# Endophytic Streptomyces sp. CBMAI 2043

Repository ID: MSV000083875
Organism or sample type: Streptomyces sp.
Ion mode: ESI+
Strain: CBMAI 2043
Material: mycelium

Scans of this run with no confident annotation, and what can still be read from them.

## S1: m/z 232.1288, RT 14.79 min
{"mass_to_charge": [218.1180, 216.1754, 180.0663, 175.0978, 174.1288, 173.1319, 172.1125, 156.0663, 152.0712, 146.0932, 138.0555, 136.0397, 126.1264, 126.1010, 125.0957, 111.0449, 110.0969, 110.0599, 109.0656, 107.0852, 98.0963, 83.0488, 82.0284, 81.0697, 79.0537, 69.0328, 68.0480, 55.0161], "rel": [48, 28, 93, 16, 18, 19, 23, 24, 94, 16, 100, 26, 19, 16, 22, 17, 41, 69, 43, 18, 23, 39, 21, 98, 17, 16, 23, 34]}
Small ions: 173.1319 C13H17+, 156.0663 C7H10NO3+, 111.0449 C6H7O2+, 107.0852 C8H11+, 98.0963 C6H12N+, 82.0284 C4H4NO+, 81.0697 C6H9+, 79.0537 C6H7+. Formula: undetermined. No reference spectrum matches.

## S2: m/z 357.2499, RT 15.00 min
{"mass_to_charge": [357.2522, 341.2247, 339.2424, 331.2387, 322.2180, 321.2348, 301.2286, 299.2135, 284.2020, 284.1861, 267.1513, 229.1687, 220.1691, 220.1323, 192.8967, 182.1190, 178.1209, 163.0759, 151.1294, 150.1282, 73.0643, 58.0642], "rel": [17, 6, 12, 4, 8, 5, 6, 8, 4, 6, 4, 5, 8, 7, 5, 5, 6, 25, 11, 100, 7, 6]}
Best ion formula, uncertain: C22H33N2O2+.
Peaks: 357.2522 = C22H33N2O2+ precursor; 339.2424 = C22H31N2O+ loss of H2O; 331.2387 = C20H31N2O2+ loss of C2H2; 322.2180 = C22H28NO+ loss of H2O + NH3; 301.2286 = C19H29N2O+ loss of C3H4O; 299.2135 = C19H27N2O+ loss of C3H6O; 284.2020 = C19H26NO+ loss of C3H7NO; 220.1691 = C14H22NO+ loss of C8H11NO; 220.1323 = C13H18NO2+ loss of C9H15N; 163.0759 = C10H11O2+ loss of C12H22N2; 150.1282 = C10H16N+; 73.0643 = C4H9O+; 58.0642 = C3H8N+

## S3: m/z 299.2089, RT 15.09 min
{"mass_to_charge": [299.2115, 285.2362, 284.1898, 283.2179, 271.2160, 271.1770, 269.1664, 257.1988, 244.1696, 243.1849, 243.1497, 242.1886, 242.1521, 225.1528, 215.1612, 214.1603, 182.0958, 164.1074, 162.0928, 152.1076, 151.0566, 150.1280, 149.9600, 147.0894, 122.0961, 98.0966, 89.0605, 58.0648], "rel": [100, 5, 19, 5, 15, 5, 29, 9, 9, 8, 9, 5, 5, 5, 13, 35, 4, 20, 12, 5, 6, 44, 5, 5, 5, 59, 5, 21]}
Mass differences fit CO to 271.2160, C4H8 to 243.1497. Small ions: 164.1074 C10H14NO+, 152.1076 C9H14NO+, 150.1280 C10H16N+, 122.0961 C8H12N+, 98.0966 C6H12N+, 89.0605 C4H9O2+, 58.0648 C3H8N+. Formula: undetermined. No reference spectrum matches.

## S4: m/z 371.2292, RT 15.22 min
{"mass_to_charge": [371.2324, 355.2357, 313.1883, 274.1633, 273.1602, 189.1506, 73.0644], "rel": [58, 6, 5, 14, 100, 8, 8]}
Best ion formula, uncertain: C22H31N2O3+.
Peaks: 371.2324 = C22H31N2O3+ precursor; 273.1602 = C16H21N2O2+ loss of C6H10O; 73.0644 = C4H9O+

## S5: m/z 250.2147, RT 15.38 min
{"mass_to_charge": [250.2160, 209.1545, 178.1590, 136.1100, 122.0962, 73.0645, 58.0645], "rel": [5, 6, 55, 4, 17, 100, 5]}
Likely formula C16H27NO ([M+H]+, ion C16H28NO+).
Peaks: 250.2160 = C16H28NO+ precursor; 178.1590 = C12H20N+ loss of C4H8O; 122.0962 = C8H12N+ loss of C8H16O; 73.0645 = C4H9O+ loss of C12H19N; 58.0645 = C3H8N+ loss of C13H20O

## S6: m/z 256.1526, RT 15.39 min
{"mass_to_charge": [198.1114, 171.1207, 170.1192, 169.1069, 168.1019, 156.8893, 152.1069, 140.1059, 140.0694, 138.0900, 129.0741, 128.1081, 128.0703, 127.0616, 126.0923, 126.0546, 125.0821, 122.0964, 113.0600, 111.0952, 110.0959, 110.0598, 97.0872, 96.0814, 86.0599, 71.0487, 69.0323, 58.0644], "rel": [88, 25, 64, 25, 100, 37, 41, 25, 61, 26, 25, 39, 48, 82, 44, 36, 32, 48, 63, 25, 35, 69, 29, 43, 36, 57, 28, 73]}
Best ion formula, uncertain: C13H22NO4+.
Peaks: 168.1019 = C9H14NO2+ loss of C4H8O2; 152.1069 = C9H14NO+ loss of C4H8O3; 128.0703 = C6H10NO2+ loss of C7H12O2; 126.0923 = C7H12NO+ loss of C6H10O3; 126.0546 = C6H8NO2+ loss of C7H14O2; 122.0964 = C8H12N+ loss of C5H10O4; 113.0600 = C6H9O2+ loss of C7H13NO2; 110.0959 = C7H12N+ loss of C6H10O4; 110.0598 = C6H8NO+ loss of C7H14O3; 96.0814 = C6H10N+ loss of C7H12O4; 86.0599 = C4H8NO+ loss of C9H14O3; 71.0487 = C4H7O+ loss of C9H15NO3; 58.0644 = C3H8N+ loss of C10H14O4

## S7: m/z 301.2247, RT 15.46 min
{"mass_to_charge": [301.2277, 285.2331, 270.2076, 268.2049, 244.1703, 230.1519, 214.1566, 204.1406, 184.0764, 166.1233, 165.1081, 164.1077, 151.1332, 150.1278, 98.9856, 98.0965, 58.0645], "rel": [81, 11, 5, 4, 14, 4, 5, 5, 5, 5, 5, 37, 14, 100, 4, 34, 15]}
Best ion formula, uncertain: C19H29N2O+.
Peaks: 301.2277 = C19H29N2O+ precursor; 244.1703 = C16H22NO+ loss of C3H7N; 166.1233 = C10H16NO+ loss of C9H13N; 164.1077 = C10H14NO+ loss of C9H15N; 150.1278 = C10H16N+ loss of C9H13NO; 98.0965 = C6H12N+; 58.0645 = C3H8N+

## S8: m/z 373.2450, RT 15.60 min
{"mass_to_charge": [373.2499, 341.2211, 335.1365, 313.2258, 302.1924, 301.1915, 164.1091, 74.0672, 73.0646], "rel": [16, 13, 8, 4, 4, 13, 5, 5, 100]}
Best ion formula, uncertain: C22H33N2O3+.
Peaks: 373.2499 = C22H33N2O3+ precursor; 341.2211 = C21H29N2O2+ loss of CH4O; 301.1915 = C18H25N2O2+ loss of C4H8O; 73.0646 = C4H9O+

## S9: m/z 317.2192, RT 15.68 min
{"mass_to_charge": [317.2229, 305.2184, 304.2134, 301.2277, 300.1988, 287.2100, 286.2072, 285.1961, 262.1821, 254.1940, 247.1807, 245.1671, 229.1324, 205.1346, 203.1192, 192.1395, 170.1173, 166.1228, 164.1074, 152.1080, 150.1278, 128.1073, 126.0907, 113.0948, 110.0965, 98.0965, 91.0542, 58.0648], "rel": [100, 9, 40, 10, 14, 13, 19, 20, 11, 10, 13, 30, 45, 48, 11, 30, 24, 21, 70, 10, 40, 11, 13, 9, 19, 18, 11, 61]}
Mass differences fit CH4O to 285.1961. Small ions: 166.1228 C10H16NO+, 164.1074 C10H14NO+, 150.1278 C10H16N+, 128.1073 C7H14NO+, 110.0965 C7H12N+, 98.0965 C6H12N+, 91.0542 C7H7+, 58.0648 C3H8N+. Ranked ion formulas (unconfirmed): C19H29N2O2+ (score 0.28, explains 68%). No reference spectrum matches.

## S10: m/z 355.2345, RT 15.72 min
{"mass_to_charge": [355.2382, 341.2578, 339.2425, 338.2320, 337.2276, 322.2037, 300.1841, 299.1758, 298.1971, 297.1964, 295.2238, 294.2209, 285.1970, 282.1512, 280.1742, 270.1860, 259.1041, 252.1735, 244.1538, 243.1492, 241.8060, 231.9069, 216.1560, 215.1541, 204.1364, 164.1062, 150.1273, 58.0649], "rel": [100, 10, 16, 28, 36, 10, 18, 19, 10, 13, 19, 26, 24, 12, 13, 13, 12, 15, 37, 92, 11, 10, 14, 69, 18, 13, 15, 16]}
Best ion formula, uncertain: C22H31N2O2+.
Peaks: 355.2382 = C22H31N2O2+ precursor; 337.2276 = C22H29N2O+ loss of H2O; 322.2037 = C21H26N2O+•; 300.1841 = C18H24N2O2+•; 299.1758 = C18H23N2O2+ loss of C4H8; 297.1964 = C19H25N2O+ loss of C3H6O; 294.2209 = C21H28N+ loss of CH3NO2; 285.1970 = C18H25N2O+ loss of C4H6O; 270.1860 = C18H24NO+ loss of C4H7NO; 252.1735 = C18H22N+ loss of C4H9NO2; 243.1492 = C15H19N2O+ loss of C7H12O; 215.1541 = C14H19N2+ loss of C8H12O2; 164.1062 = C10H14NO+ loss of C12H17NO; 150.1273 = C10H16N+; 58.0649 = C3H8N+

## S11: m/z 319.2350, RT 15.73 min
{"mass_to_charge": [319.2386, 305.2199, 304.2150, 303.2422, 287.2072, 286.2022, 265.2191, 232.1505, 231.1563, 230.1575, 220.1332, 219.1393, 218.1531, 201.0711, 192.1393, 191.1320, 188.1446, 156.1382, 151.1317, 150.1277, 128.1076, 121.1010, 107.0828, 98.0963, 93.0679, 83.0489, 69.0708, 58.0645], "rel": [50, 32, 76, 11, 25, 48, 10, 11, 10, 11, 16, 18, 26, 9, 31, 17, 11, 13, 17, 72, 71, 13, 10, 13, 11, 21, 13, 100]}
Likely formula C19H30N2O2 ([M+H]+, ion C19H31N2O2+).
Peaks: 319.2386 = C19H31N2O2+ precursor; 304.2150 = C18H28N2O2+•; 220.1332 = C13H18NO2+ loss of C6H13N; 218.1531 = C14H20NO+ loss of C5H11NO; 192.1393 = C12H18NO+ loss of C7H13NO; 156.1382 = C9H18NO+ loss of C10H13NO; 150.1277 = C10H16N+ loss of C9H15NO2; 128.1076 = C7H14NO+ loss of C12H17NO; 121.1010 = C9H13+ loss of C10H18N2O2; 98.0963 = C6H12N+; 83.0489 = C5H7O+; 69.0708 = C5H9+; 58.0645 = C3H8N+

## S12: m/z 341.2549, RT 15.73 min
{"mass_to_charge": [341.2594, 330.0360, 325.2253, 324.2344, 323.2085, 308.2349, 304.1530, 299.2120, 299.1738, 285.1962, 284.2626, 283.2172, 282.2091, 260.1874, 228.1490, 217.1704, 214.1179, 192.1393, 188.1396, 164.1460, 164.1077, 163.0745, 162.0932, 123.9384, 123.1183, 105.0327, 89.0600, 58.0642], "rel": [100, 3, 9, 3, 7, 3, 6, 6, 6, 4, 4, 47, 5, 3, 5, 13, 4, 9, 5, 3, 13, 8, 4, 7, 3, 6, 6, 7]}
Mass differences fit C3H6 to 299.2120. Small ions: 164.1077 C10H14NO+, 89.0600 C4H9O2+. Ranked ion formulas (unconfirmed): C22H33N2O+ (score 0.16, explains 47%). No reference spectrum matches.

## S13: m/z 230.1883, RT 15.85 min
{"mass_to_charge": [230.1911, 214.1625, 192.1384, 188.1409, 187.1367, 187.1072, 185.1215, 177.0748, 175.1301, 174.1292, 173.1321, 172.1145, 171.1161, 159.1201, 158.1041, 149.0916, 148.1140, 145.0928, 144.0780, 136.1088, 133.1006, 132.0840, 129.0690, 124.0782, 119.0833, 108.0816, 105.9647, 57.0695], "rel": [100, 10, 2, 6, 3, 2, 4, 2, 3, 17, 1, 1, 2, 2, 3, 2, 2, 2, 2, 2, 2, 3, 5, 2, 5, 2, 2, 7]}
Best ion formula, uncertain: C16H24N+.

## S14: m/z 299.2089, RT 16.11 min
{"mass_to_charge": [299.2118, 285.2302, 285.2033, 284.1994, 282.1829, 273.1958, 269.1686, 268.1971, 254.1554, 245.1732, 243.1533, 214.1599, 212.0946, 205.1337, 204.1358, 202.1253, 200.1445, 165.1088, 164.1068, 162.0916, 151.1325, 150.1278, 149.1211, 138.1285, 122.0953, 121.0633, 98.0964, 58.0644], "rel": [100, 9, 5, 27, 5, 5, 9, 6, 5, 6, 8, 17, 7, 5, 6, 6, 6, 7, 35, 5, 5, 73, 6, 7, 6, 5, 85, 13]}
Ranked ion formulas (unconfirmed): C19H27N2O+ (score 0.94, explains 57%). Top candidate: [M+H]+ of C19H26N2O. Under C19H27N2O+: fragments: 273.1958 C17H25N2O+, 254.1554 C17H20NO+, 214.1599 C15H20N+, 205.1337 C12H17N2O+, 200.1445 C14H18N+, 164.1068 C10H14NO+, 162.0916 C10H12NO+, 150.1278 C10H16N+, 138.1285 C9H16N+, 98.0964 C6H12N+, 58.0644 C3H8N+. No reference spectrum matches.

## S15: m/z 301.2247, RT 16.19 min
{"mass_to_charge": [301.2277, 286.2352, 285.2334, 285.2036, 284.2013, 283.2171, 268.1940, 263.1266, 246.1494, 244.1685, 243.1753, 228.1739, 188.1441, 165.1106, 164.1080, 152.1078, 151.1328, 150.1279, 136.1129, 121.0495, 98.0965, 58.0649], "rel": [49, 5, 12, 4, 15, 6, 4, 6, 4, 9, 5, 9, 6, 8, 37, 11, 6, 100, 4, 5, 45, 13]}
Best ion formula, uncertain: C19H29N2O+.
Peaks: 301.2277 = C19H29N2O+ precursor; 284.2013 = C19H26NO+ loss of NH3; 283.2171 = C19H27N2+ loss of H2O; 244.1685 = C16H22NO+ loss of C3H7N; 243.1753 = C17H23O+ loss of C2H6N2; 228.1739 = C16H22N+ loss of C3H7NO; 188.1441 = C13H18N+ loss of C6H11NO; 164.1080 = C10H14NO+ loss of C9H15N; 152.1078 = C9H14NO+ loss of C10H15N; 150.1279 = C10H16N+ loss of C9H13NO; 136.1129 = C9H14N+ loss of C10H15NO; 98.0965 = C6H12N+; 58.0649 = C3H8N+

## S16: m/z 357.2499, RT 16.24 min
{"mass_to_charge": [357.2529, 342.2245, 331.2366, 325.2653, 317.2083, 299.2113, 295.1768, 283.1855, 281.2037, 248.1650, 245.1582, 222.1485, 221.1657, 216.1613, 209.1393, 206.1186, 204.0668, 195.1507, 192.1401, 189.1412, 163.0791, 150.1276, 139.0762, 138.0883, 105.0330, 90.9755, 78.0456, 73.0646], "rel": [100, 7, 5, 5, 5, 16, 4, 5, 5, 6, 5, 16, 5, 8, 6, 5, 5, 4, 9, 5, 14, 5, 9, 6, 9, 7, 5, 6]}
Small ions: 150.1276 C10H16N+, 139.0762 C8H11O2+. Formula: undetermined. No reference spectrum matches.

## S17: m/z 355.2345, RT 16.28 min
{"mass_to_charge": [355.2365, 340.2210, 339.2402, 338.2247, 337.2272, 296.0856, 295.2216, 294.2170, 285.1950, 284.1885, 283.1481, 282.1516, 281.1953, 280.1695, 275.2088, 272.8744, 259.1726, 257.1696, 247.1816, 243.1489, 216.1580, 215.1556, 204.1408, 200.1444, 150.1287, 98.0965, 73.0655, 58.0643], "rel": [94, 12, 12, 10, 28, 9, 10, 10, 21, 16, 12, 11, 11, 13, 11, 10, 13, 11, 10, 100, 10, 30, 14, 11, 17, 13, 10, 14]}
Best ion formula, uncertain: C22H31N2O2+.
Peaks: 355.2365 = C22H31N2O2+ precursor; 337.2272 = C22H29N2O+ loss of H2O; 285.1950 = C18H25N2O+ loss of C4H6O; 284.1885 = C18H24N2O+•; 280.1695 = C19H22NO+ loss of C3H9NO; 247.1816 = C15H23N2O+ loss of C7H8O; 243.1489 = C15H19N2O+ loss of C7H12O; 200.1444 = C14H18N+ loss of C8H13NO2; 150.1287 = C10H16N+; 98.0965 = C6H12N+; 73.0655 = C4H9O+; 58.0643 = C3H8N+

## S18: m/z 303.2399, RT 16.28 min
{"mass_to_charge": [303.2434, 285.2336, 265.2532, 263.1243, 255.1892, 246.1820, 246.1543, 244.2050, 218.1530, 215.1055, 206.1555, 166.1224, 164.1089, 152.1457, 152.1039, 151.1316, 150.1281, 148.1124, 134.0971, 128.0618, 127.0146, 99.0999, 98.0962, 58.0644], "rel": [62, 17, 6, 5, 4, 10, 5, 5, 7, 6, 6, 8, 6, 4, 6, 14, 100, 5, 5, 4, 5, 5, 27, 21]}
Ranked ion formulas (unconfirmed): C19H31N2O+ (score 0.55, explains 56%). Top candidate: [M+H]+ of C19H30N2O. Under C19H31N2O+: assigned ions: 285.2336 C19H29N2+, 244.2050 C17H26N+, 218.1530 C14H20NO+, 166.1224 C10H16NO+, 150.1281 C10H16N+, 148.1124 C10H14N+, 134.0971 C9H12N+, 98.0962 C6H12N+, 58.0644 C3H8N+. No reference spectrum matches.

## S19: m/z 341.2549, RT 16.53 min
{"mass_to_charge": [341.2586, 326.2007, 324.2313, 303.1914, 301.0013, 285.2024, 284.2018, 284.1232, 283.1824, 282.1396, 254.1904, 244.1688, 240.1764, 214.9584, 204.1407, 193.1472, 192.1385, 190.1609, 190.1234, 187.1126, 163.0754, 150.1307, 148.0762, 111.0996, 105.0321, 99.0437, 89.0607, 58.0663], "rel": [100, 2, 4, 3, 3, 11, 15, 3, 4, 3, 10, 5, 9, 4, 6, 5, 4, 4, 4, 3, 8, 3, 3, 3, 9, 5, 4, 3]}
Mass differences fit NH3 to 324.2313. Formula: undetermined. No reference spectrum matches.
